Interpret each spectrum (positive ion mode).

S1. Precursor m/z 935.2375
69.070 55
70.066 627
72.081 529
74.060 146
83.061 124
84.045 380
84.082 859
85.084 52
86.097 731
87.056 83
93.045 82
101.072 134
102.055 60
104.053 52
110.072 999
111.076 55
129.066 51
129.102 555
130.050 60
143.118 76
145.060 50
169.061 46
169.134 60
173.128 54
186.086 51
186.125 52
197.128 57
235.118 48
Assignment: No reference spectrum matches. Formula: undetermined. Small ions: 169.134 C9H17N2O+, 145.060 C5H9N2O3+, 143.118 C7H15N2O+, 130.050 C5H8NO3+, 129.066 C5H9N2O2+, 102.055 C4H8NO2+, 101.072 C4H9N2O+, 93.045 C5H5N2+, 87.056 C3H7N2O+, 86.097 C5H12N+, 84.082 C5H10N+, 84.045 C4H6NO+, 83.061 C4H7N2+, 74.060 C3H8NO+, 72.081 C4H10N+, 70.066 C4H8N+, 69.070 C5H9+. Often a marker: 86.097 (leucine or isoleucine immonium), 84.082 (lysine or pipecolate immonium), 84.045 (glutamate or glutamine fragment); isomers are possible.

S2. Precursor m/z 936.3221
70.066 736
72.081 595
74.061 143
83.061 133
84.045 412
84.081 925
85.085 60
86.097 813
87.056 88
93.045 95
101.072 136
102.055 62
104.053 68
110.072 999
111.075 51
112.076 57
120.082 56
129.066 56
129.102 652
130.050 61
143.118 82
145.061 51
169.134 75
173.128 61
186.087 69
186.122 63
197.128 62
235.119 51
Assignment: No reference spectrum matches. Formula: undetermined. Small ions: 169.134 C9H17N2O+, 145.061 C5H9N2O3+, 143.118 C7H15N2O+, 130.050 C5H8NO3+, 129.066 C5H9N2O2+, 112.076 C6H10NO+, 102.055 C4H8NO2+, 101.072 C4H9N2O+, 93.045 C5H5N2+, 87.056 C3H7N2O+, 86.097 C5H12N+, 84.081 C5H10N+, 84.045 C4H6NO+, 83.061 C4H7N2+, 74.061 C3H8NO+, 72.081 C4H10N+, 70.066 C4H8N+. Often a marker: 86.097 (leucine or isoleucine immonium), 84.081 (lysine or pipecolate immonium), 84.045 (glutamate or glutamine fragment); isomers are possible.

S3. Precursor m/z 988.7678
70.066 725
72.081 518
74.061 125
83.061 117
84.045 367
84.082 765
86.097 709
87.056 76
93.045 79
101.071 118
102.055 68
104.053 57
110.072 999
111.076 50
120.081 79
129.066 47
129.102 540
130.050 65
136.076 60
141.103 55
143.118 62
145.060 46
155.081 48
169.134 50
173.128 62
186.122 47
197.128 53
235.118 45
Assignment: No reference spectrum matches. Formula: undetermined. Small ions: 143.118 C7H15N2O+, 136.076 C8H10NO+, 130.050 C5H8NO3+, 102.055 C4H8NO2+, 101.071 C4H9N2O+, 93.045 C5H5N2+, 87.056 C3H7N2O+, 86.097 C5H12N+, 84.082 C5H10N+, 84.045 C4H6NO+, 83.061 C4H7N2+, 74.061 C3H8NO+, 72.081 C4H10N+, 70.066 C4H8N+. Often a marker: 86.097 (leucine or isoleucine immonium), 84.082 (lysine or pipecolate immonium), 84.045 (glutamate or glutamine fragment); isomers are possible.

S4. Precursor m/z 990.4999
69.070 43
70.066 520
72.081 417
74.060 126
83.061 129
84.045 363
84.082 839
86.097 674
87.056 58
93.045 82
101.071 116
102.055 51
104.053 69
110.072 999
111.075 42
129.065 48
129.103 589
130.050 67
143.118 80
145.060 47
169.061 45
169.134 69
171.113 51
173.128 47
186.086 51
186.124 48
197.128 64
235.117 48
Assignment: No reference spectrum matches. Formula: undetermined. Small ions: 171.113 C8H15N2O2+, 169.134 C9H17N2O+, 130.050 C5H8NO3+, 102.055 C4H8NO2+, 101.071 C4H9N2O+, 93.045 C5H5N2+, 87.056 C3H7N2O+, 86.097 C5H12N+, 84.082 C5H10N+, 84.045 C4H6NO+, 74.060 C3H8NO+, 72.081 C4H10N+, 70.066 C4H8N+. Often a marker: 86.097 (leucine or isoleucine immonium), 84.082 (lysine or pipecolate immonium), 84.045 (glutamate or glutamine fragment); isomers are possible.

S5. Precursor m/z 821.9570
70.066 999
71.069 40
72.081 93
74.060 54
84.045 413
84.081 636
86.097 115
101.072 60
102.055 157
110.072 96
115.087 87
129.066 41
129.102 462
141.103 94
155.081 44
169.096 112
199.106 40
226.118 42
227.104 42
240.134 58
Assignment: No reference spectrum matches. Formula: undetermined. Small ions: 115.087 C5H11N2O+, 102.055 C4H8NO2+, 101.072 C4H9N2O+, 86.097 C5H12N+, 84.081 C5H10N+, 74.060 C3H8NO+, 72.081 C4H10N+, 70.066 C4H8N+. Often a marker: 84.081 (lysine or pipecolate immonium), 70.066 (proline immonium); isomers are possible.

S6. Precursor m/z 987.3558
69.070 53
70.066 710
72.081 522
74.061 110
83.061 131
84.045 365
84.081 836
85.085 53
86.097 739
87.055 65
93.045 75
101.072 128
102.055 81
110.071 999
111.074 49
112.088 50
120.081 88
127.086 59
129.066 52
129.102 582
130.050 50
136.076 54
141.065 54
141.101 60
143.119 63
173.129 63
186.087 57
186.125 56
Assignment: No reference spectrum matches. Formula: undetermined. Small ions: 173.129 C8H17N2O2+, 143.119 C7H15N2O+, 141.065 C6H9N2O2+, 136.076 C8H10NO+, 130.050 C5H8NO3+, 129.066 C5H9N2O2+, 110.071 C5H8N3+, 102.055 C4H8NO2+, 93.045 C5H5N2+, 87.055 C3H7N2O+, 86.097 C5H12N+, 84.081 C5H10N+, 84.045 C4H6NO+, 83.061 C4H7N2+, 74.061 C3H8NO+, 72.081 C4H10N+, 70.066 C4H8N+, 69.070 C5H9+. Often a marker: 110.071 (histidine immonium), 86.097 (leucine or isoleucine immonium), 84.081 (lysine or pipecolate immonium); isomers are possible.

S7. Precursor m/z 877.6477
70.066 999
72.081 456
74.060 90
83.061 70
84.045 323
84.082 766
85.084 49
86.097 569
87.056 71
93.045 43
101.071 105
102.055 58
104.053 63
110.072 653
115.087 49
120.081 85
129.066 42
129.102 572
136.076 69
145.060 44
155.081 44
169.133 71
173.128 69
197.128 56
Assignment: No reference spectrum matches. Formula: undetermined. Small ions: 136.076 C8H10NO+, 102.055 C4H8NO2+, 101.071 C4H9N2O+, 87.056 C3H7N2O+, 86.097 C5H12N+, 84.082 C5H10N+, 84.045 C4H6NO+, 74.060 C3H8NO+, 72.081 C4H10N+, 70.066 C4H8N+. Often a marker: 86.097 (leucine or isoleucine immonium), 84.082 (lysine or pipecolate immonium), 84.045 (glutamate or glutamine fragment); isomers are possible.

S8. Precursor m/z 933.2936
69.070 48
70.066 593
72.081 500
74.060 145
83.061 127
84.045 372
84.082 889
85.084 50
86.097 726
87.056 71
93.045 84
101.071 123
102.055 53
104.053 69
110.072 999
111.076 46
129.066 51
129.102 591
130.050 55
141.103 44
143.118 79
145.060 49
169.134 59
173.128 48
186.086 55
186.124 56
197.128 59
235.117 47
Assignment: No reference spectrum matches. Formula: undetermined. Small ions: 169.134 C9H17N2O+, 130.050 C5H8NO3+, 129.066 C5H9N2O2+, 102.055 C4H8NO2+, 101.071 C4H9N2O+, 93.045 C5H5N2+, 87.056 C3H7N2O+, 86.097 C5H12N+, 84.082 C5H10N+, 84.045 C4H6NO+, 74.060 C3H8NO+, 72.081 C4H10N+, 70.066 C4H8N+. Often a marker: 86.097 (leucine or isoleucine immonium), 84.082 (lysine or pipecolate immonium), 84.045 (glutamate or glutamine fragment); isomers are possible.

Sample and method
Species named by the depositors: Rattus norvegicus
Mass spectrometer: Thermo Q Exactive HF-X Orbitrap
Method: positive ion mode, reversed phase HSS T3
Sample metadata: material: Rat H9C2 cell line; chromatography: Reversed phase; ACQUITY UPLC HSS T3 (100 x 2.1mm,1.8um)
Data set: The metabolic effects of succinylation and desuccinylation of HADHB at lysine 292
Repository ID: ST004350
